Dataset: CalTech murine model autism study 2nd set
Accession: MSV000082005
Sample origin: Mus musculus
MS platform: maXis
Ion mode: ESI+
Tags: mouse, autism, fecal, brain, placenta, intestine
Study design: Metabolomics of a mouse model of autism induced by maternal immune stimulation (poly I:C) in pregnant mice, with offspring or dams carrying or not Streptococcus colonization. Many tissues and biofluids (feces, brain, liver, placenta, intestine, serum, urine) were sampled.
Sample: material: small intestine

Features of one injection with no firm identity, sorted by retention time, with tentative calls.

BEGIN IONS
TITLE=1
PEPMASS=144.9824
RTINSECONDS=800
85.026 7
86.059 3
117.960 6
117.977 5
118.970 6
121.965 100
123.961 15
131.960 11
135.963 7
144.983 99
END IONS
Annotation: Likely inorganic or metal-containing ion.

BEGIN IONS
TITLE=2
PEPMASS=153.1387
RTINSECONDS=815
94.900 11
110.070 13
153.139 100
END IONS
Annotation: Best ion formula, uncertain: C9H17N2+. A better scan would help confirm this.

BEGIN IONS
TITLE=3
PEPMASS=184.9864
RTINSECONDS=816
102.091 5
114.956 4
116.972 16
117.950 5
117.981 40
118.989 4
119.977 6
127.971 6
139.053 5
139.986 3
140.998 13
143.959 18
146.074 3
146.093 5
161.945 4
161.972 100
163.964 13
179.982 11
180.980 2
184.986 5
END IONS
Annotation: Likely inorganic or metal-containing ion.

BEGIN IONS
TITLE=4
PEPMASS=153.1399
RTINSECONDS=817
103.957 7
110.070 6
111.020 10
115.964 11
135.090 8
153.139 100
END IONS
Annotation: Best ion formula, uncertain: C9H17N2+. A better scan would help confirm this.

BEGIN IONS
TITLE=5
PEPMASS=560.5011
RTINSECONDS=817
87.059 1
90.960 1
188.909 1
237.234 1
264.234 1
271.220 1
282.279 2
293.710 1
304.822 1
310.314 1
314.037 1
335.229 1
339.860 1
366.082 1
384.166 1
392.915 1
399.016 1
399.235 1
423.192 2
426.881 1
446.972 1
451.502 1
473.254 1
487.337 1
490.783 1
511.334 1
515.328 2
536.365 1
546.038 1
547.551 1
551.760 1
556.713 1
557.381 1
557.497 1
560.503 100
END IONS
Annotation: The ion is C34H67NNaO3+. Another ion of the same compound would help confirm this.

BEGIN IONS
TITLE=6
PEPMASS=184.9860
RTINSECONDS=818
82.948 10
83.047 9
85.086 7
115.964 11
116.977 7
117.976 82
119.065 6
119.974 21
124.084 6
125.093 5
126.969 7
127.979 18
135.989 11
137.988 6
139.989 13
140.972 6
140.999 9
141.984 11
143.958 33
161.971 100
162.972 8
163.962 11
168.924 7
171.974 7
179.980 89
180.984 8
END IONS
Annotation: Likely inorganic or metal-containing ion.

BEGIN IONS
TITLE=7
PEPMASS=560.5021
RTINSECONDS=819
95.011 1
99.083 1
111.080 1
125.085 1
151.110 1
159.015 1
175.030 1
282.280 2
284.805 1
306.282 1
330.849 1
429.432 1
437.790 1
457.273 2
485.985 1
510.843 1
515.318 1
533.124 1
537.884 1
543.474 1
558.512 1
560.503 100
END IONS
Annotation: The ion is C34H67NNaO3+. Another ion of the same compound would help confirm this.

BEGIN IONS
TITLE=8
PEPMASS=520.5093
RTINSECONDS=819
190.903 3
252.266 13
253.275 7
256.259 2
264.215 3
264.269 100 C18H34N+
265.273 25
282.238 4
282.280 10 C18H36NO+
490.504 2
502.496 10
517.353 4
518.339 4
520.510 61 precursor
END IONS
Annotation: The ion is C34H66NO2+. Likely class: Sphingolipids. A better scan would help confirm this.

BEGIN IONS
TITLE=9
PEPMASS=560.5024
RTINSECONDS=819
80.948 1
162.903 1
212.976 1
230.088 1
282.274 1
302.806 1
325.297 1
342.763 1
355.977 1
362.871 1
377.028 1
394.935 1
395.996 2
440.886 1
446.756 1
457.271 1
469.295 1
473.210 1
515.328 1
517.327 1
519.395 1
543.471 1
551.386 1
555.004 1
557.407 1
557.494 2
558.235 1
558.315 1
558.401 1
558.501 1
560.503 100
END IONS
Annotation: The ion is C34H67NNaO3+. Another ion of the same compound would help confirm this.

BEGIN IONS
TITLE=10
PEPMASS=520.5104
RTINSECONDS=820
155.142 2
252.271 12
256.267 8
264.270 100 C18H34N+
265.272 16
282.280 10 C18H36NO+
283.285 3
286.097 2
313.857 2
413.299 3
490.492 3
497.098 3
502.497 8 C34H64NO+
517.349 4
518.344 3
520.509 57 precursor
END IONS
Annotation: The ion is C34H66NO2+. Likely class: Sphingolipids. A better scan would help confirm this.

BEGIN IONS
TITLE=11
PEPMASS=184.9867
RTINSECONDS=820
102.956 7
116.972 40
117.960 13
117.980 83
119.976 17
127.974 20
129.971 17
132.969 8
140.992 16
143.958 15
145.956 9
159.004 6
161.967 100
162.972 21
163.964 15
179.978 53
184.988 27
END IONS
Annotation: Likely inorganic or metal-containing ion.

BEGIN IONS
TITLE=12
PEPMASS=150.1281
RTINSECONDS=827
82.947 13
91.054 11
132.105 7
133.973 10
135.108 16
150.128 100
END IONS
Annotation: The ion is C10H16N+.

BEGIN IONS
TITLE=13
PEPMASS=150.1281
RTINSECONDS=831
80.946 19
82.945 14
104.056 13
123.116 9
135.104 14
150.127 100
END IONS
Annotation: The ion is C10H16N+.

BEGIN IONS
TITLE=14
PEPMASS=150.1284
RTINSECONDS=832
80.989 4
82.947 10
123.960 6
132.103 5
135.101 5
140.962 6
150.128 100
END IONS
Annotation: Best ion formula, uncertain: C10H16N+.

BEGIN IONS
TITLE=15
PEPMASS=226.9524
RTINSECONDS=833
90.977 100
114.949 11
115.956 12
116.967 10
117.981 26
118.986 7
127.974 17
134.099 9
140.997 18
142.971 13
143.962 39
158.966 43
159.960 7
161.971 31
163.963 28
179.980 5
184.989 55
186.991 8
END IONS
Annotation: Likely inorganic or metal-containing ion.
